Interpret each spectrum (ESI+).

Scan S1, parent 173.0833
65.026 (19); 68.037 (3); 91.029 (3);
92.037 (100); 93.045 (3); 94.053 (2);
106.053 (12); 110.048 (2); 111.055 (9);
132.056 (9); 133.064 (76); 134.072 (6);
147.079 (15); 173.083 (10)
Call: By mass alone: 132.056 C7H6N3+. tR 7.5 min.

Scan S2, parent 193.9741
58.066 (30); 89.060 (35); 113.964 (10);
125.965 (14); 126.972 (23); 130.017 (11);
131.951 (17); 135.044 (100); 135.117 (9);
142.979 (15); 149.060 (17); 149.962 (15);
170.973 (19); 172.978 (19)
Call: No annotation. tR 2.9 min.

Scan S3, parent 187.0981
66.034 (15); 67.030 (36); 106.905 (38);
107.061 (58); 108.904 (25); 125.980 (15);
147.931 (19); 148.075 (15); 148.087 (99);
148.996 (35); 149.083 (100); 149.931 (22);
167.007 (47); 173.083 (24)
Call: Fragment formulas: 149.083 C7H9N4+, 148.087 C8H10N3+, 107.061 C6H7N2+. Tentative composition C10H11N4+. tR 7.2 min.

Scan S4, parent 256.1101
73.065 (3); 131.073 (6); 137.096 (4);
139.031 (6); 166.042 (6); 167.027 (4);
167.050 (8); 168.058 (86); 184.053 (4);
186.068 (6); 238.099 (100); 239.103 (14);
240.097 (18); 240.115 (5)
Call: Main product ions: 238.099 C13H17ClNO+, 168.058 C9H11ClN+, 166.042 C9H9ClN+, 139.031 C8H8Cl+. [M+H]+ of C13H18ClNO2; best candidate, uncertain: Radafaxine, CC1NC(C)(C)COC1(O)c1cccc(Cl)c1. tR 2.8 min.
Candidates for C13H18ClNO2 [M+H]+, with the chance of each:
- 64% Radafaxine, CC1NC(C)(C)COC1(O)c1cccc(Cl)c1
- 10% hydroxybupropion, CC(NC(C)(C)CO)C(=O)c1cccc(Cl)c1
- 9% 2-(4-chlorophenyl)-3,5,5-trimethylmorpholin-2-ol, CC1NC(C)(C)COC1(O)c1ccc(Cl)cc1
- 17% none of these
